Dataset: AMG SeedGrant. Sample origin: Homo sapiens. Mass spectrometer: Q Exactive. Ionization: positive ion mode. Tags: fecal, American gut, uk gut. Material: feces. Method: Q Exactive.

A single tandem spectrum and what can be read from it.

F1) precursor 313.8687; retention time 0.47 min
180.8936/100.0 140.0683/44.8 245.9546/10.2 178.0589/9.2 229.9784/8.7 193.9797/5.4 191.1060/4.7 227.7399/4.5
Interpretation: Reads as inorganic or metal-containing ion. Estimated probability 0.65.
